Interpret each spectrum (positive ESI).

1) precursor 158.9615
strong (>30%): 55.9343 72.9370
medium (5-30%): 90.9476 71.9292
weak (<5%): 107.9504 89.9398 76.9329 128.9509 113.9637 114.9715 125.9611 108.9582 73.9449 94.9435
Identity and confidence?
Reads as inorganic or metal-containing ion. Eluted at 1123 s.

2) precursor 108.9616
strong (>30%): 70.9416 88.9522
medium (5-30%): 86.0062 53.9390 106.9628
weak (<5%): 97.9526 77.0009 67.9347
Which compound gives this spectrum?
Reads as inorganic or metal-containing ion. Eluted at 1123 s.

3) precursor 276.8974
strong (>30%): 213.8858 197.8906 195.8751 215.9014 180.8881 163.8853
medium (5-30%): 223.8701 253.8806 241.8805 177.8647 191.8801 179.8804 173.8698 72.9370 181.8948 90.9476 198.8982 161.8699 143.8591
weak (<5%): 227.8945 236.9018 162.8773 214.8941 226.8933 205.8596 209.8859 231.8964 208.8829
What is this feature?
Reads as inorganic or metal-containing ion. Eluted at 1123 s.

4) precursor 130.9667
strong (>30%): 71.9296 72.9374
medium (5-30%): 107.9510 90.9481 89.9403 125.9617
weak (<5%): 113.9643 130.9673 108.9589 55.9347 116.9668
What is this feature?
Reads as inorganic or metal-containing ion. Eluted at 1124 s.

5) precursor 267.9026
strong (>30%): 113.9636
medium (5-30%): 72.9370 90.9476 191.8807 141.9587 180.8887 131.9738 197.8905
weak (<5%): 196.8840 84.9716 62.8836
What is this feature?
Reads as inorganic or metal-containing ion. Eluted at 1124 s.

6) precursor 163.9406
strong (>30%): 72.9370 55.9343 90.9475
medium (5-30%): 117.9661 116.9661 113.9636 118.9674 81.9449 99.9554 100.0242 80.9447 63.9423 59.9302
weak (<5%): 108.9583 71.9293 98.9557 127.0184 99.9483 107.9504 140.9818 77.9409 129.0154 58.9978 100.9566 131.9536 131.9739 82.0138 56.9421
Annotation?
Reads as inorganic or metal-containing ion. Eluted at 1125 s.

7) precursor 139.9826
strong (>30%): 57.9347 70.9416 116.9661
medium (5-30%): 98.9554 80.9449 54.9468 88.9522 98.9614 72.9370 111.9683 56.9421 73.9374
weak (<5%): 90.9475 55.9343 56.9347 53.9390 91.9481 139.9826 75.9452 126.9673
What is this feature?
Reads as inorganic or metal-containing ion. Eluted at 1125 s.

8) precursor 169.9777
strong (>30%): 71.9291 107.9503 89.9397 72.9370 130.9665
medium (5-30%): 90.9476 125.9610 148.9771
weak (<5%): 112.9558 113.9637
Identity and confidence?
Reads as inorganic or metal-containing ion. Eluted at 1126 s.

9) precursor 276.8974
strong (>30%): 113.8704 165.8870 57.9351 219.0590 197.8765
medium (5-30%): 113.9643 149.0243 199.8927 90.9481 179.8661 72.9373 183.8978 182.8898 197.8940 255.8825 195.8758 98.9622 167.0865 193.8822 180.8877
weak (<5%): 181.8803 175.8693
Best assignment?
Reads as inorganic or metal-containing ion. Eluted at 1126 s.

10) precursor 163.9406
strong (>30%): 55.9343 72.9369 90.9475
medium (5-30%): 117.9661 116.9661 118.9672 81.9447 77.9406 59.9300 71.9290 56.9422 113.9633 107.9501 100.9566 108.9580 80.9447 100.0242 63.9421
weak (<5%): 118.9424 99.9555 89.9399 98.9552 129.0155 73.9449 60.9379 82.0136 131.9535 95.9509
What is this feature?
Reads as inorganic or metal-containing ion. Eluted at 1129 s.

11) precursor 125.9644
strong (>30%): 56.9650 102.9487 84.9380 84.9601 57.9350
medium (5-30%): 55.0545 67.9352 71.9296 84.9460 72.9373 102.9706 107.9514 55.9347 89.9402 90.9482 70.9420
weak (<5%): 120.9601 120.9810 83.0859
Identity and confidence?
Reads as inorganic or metal-containing ion. Eluted at 1130 s.

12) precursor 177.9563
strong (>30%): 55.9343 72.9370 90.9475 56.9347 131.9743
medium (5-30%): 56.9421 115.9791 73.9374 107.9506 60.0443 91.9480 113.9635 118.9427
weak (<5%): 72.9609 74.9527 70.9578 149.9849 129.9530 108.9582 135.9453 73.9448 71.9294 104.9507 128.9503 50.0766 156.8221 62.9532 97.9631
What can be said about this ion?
Reads as inorganic or metal-containing ion. Eluted at 1130 s.

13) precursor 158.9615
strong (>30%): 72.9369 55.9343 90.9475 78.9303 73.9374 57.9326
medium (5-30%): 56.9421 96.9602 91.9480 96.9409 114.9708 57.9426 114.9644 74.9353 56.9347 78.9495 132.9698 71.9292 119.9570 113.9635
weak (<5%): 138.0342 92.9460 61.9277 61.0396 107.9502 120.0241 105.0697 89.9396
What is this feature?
Reads as inorganic or metal-containing ion. Eluted at 1130 s.

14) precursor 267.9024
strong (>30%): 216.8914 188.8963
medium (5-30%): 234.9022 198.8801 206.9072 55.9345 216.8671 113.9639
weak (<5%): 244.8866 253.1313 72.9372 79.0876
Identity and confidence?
Reads as inorganic or metal-containing ion. Eluted at 1131 s.

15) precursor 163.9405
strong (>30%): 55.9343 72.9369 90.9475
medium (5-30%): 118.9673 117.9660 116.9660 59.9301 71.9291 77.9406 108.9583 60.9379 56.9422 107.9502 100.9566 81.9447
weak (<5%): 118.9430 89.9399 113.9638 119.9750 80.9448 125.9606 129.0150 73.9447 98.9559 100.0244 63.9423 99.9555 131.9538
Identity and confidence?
Reads as inorganic or metal-containing ion. Eluted at 1132 s.

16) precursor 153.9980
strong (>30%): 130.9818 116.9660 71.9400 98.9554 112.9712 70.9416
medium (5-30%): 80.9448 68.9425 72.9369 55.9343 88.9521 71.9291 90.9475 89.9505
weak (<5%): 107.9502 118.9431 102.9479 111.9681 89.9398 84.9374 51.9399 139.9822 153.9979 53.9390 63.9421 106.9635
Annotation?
Reads as inorganic or metal-containing ion. Eluted at 1134 s.

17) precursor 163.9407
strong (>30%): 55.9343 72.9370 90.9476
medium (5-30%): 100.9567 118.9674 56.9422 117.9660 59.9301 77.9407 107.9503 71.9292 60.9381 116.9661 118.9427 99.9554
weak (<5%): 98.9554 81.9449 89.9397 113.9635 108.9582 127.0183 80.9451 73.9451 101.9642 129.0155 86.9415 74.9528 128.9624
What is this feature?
Reads as inorganic or metal-containing ion. Eluted at 1135 s.

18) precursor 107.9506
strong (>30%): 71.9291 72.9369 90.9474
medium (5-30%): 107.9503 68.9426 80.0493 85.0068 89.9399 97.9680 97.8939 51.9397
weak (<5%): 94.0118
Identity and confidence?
Reads as inorganic or metal-containing ion. Eluted at 1136 s.

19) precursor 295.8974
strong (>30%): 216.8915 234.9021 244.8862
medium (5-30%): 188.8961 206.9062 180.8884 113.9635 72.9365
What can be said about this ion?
Reads as inorganic or metal-containing ion. Eluted at 1136 s.

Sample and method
Organism: Piper
Instrument: Orbitrap ID-X
Preparation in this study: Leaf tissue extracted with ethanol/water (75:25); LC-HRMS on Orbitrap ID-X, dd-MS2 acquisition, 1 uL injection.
This injection: material: leaf; extract: ethanol/water 75:25; method: LC-HRMS Orbitrap ID-X, dd-MS2, 1 uL injection
Dataset: Piper Plants LC-HRMS Screening
Tags: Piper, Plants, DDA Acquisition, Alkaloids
